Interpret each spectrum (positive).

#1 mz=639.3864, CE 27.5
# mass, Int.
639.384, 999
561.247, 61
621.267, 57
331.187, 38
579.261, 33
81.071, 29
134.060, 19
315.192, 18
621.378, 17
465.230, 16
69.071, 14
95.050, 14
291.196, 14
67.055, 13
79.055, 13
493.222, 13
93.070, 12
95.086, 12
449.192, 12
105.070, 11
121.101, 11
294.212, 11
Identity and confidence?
Best ion formula, uncertain: C36H56NaO8+.

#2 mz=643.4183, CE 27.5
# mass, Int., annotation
643.417, 999, precursor
335.219, 72, C18H32NaO4+
333.202, 42, 
625.400, 22, 
81.071, 14, C6H9+
353.230, 14, C18H34NaO5+
67.055, 11, C5H7+
79.055, 8, C6H7+
93.070, 8, C7H9+
249.111, 8, C12H18NaO4+
277.217, 8, C18H29O2+
91.055, 7, C7H7+
349.201, 7, C20H29O5+
117.070, 6, C9H9+
331.192, 6, C20H27O4+
334.209, 6, 
545.348, 6, C32H49O7+ (C4H11NaO lost)
69.071, 5, C5H9+
95.050, 5, C6H7O+
119.085, 5, C9H11+
200.115, 5, 
335.259, 5, C21H35O3+
Which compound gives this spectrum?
Best ion formula, uncertain: C36H60NaO8+.

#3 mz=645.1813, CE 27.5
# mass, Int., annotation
381.097, 999, C21H17O7+
333.075, 157, C20H13O5+
69.034, 151, C4H5O+
97.029, 117, C5H5O2+
305.081, 116, C19H13O4+
363.086, 108, C21H15O6+
277.086, 103, C18H13O3+
115.039, 87, C5H7O3+
73.029, 83, C3H5O2+
351.086, 78, C20H15O6+
57.034, 67, C3H5O+
85.029, 66, C4H5O2+
337.107, 55, C20H17O5+
382.100, 49, 
133.050, 44, C5H9O4+
87.045, 42, C4H7O2+
234.067, 36, 
335.091, 35, 
319.060, 33, 
291.065, 28, 
307.097, 25, 
279.101, 24, 
Which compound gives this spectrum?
Tentatively Procumbenoside A, COc1cc2c(OC3OCC(O)(CO)C3OC3OCC(O)C(O)C3O)c3c(c(-c4ccc5c(c4)OCO5)c2cc1OC)C(=O)OC3 or a related isomer (C31H32O15, [M+H]+). Class: Lignan glycosides.
Possible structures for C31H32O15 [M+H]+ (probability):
- 14% Procumbenoside A, COc1cc2c(OC3OCC(O)(CO)C3OC3OCC(O)C(O)C3O)c3c(c(-c4ccc5c(c4)OCO5)c2cc1OC)C(=O)OC3
- 86% none of these

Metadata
Source given for the study: Rostellularia procumbens
Instrument: Q Exactive
Data set: Reference metabolome of Rostellularia procumbens, several tissues, redundant spectra removed
